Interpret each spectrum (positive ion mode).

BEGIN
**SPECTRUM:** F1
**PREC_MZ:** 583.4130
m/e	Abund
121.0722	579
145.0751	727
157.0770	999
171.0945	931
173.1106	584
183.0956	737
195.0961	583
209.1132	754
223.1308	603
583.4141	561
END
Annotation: No annotation. Eluted at 8.5 min.

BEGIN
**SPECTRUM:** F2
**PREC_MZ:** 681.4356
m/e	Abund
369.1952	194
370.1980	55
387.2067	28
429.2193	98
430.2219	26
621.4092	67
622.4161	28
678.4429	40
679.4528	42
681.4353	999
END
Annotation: Unassigned. Eluted at 8.5 min.

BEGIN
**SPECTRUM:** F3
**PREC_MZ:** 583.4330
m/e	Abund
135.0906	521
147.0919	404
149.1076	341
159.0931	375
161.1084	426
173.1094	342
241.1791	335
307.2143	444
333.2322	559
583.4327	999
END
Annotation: Fragments with one fitting formula: 149.1076 C9H13N2+. Eluted at 8.5 min.

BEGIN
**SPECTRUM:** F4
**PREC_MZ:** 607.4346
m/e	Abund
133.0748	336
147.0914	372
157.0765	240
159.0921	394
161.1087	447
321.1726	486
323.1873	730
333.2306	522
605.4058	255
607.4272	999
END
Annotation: Fragments with one fitting formula: 157.0765 C10H9N2+. Eluted at 8.5 min.

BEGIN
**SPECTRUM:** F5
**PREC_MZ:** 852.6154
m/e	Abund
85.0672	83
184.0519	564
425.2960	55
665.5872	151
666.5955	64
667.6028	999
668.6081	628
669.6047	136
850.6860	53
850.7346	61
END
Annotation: Ion formula probably C48H87NO9P+. Eluted at 8.6 min.
Fragment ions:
m/z 668.6081 C41H83NO3P+ (loss of C7H4O6)
m/z 667.6028 C45H79O3+ (loss of C3H8NO6P)
m/z 666.5955 C41H81NO3P+ (loss of C7H6O6)
m/z 665.5872 C45H77O3+ (loss of C3H10NO6P)

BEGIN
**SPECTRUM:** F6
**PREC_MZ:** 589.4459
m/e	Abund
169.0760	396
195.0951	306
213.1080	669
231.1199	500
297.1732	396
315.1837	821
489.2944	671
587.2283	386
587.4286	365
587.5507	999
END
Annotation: Unassigned. Eluted at 8.7 min.

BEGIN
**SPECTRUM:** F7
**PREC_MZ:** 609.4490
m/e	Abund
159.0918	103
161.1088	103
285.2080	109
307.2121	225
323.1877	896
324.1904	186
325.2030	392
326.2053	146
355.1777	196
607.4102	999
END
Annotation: Not annotated. Eluted at 8.7 min.

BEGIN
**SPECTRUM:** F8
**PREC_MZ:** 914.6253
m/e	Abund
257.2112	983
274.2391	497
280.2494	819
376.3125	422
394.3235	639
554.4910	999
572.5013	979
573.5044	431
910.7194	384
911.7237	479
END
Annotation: No confident match or formula. Eluted at 8.8 min.

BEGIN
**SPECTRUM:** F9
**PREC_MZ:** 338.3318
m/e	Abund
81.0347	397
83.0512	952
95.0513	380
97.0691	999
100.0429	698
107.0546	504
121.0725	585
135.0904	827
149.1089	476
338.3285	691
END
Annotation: No annotation. Eluted at 8.8 min.

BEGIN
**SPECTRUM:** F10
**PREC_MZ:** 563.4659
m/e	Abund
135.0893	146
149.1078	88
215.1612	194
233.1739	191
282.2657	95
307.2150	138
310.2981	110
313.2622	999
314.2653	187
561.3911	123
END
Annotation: Fragments with one fitting formula: 149.1078 C9H13N2+. Eluted at 8.9 min.

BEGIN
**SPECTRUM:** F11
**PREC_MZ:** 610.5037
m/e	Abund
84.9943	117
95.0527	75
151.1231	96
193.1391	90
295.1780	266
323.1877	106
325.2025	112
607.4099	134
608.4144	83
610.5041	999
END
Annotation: Fragments with one fitting formula: 151.1231 C9H15N2+. Eluted at 8.9 min.

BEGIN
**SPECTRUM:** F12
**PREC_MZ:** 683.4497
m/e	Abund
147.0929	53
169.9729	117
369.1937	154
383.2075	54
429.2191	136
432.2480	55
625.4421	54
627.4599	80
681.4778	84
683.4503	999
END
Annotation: Unassigned. Eluted at 9.0 min.

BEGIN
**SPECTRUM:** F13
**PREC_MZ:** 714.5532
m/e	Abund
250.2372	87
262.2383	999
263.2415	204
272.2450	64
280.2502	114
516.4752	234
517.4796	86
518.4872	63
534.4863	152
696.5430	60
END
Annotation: Tentatively the lipid HexCer 34:2;O3 (C40H75NO9, [M+H]+). Eluted at 9.0 min.
Fragment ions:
m/z 696.5430 C40H74NO8+ (loss of H2O)
m/z 534.4863 C34H64NO3+ (loss of C6H12O6)
m/z 262.2383 C14H32NO3+

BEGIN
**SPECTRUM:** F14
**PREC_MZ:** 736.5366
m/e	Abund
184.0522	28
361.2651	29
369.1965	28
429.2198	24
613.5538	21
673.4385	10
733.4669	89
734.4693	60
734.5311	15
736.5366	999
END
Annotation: Ion formula probably C40H75NNaO9+. Another ion of the same compound would help confirm this. Eluted at 9.0 min.

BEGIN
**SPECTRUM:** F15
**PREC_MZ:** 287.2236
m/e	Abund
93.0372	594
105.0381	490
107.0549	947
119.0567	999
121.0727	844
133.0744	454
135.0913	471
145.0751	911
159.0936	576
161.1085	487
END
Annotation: Fragments with one fitting formula: 135.0913 C8H11N2+. Eluted at 9.1 min.

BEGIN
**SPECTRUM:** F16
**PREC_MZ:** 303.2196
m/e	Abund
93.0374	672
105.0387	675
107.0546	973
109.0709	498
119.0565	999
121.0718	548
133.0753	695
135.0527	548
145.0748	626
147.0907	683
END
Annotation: Unknown. Eluted at 9.1 min.

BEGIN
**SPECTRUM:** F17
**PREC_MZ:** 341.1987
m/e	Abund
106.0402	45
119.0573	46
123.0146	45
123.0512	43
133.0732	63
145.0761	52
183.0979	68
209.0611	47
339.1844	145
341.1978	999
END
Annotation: Fragments with one fitting formula: 145.0761 C9H9N2+, 106.0402 C5H4N3+. Eluted at 9.2 min.

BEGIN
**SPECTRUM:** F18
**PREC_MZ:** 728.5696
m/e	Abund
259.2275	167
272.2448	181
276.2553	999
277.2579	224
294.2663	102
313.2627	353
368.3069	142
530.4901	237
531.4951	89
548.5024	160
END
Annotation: Ion formula probably C41H78NO9+. A better scan would help confirm this. Eluted at 9.3 min.

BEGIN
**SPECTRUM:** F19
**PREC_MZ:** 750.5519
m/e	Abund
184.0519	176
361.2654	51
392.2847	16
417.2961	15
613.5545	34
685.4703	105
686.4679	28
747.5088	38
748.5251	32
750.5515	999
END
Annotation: Ion formula probably C41H77NNaO9+. Another ion of the same compound would help confirm this. Eluted at 9.3 min.

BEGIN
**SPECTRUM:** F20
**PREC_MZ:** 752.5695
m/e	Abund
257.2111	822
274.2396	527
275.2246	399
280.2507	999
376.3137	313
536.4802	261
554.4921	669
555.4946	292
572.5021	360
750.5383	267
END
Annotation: Ion formula probably C43H78NO9+. Another ion of the same compound would help confirm this. Eluted at 9.4 min.

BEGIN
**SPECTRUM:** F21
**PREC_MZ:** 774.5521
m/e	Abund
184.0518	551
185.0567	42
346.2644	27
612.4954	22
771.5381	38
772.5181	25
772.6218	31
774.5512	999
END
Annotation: Probably HexCer 37:4;O3, C43H77NO9, as [M+Na]+. A better scan would help confirm this. Eluted at 9.4 min.
Fragment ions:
m/z 774.5512 C43H77NNaO9+ precursor
m/z 184.0518 C12H8O2+•

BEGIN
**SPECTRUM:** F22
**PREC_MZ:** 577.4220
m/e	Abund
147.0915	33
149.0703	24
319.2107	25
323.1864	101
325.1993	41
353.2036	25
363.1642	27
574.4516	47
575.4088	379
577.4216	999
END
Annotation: Unknown. Eluted at 9.6 min.

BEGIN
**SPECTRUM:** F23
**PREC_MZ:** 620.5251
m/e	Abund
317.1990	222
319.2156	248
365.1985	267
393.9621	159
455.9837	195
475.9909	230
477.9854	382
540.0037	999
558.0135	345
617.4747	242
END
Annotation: Reads as inorganic or metal-containing ion. A better scan would help confirm this. Eluted at 9.8 min.

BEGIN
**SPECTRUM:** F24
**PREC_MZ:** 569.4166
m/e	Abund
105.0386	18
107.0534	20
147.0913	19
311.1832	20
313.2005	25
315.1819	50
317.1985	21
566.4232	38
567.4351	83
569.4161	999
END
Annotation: Not annotated. Eluted at 9.8 min.

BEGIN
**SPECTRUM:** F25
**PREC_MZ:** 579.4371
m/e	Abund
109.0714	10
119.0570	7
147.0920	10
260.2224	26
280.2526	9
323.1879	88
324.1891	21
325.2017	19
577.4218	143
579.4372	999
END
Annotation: Candidate ion formulas, none certain: C33H59N2O6+ (44% of fragment height). Eluted at 9.9 min.

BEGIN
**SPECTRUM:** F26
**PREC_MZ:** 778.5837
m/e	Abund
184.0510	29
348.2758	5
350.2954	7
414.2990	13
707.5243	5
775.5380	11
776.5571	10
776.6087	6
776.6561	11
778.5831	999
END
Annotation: Ion formula probably C43H81NNaO9+. Another ion of the same compound would help confirm this. Eluted at 9.9 min.
Fragment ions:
m/z 778.5831 C43H81NNaO9+ precursor
m/z 184.0510 C12H8O2+•

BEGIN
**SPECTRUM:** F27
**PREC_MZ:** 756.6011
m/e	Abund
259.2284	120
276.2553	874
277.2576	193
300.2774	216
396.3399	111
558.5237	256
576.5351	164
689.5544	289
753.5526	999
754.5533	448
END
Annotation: Ion formula probably C43H82NO9+. A better scan would help confirm this. Eluted at 9.9 min.

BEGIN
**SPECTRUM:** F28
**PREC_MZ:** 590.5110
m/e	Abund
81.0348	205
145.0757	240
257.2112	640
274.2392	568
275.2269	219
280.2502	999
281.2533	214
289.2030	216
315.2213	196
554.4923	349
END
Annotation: Fragments with one fitting formula: 145.0757 C9H9N2+. Eluted at 10.0 min.

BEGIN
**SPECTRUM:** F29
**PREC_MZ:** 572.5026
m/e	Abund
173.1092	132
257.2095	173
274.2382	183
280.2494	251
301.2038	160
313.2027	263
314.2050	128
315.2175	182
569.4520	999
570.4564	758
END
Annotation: Unassigned. Eluted at 10.1 min.

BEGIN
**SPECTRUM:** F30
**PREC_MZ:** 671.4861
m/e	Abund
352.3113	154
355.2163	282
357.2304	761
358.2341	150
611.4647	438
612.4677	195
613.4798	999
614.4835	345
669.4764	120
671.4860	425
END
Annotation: Ion formula probably C39H68NaO7+. A better scan would help confirm this. Eluted at 10.1 min.

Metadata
Source: Sarcophyton glaucum
Instrument: maXis
Sample: method: C18 reverse phase, ESI positive, maXis; extract: dichloromethane-methanol (1:1); strain: S. glaucum clade F; latitude and longitude as deposited: 7.27 N, 134.53 E; material: soft coral crude extract; setting: Short Drop-Off
Project: Sarcophyton coral samples from Palau
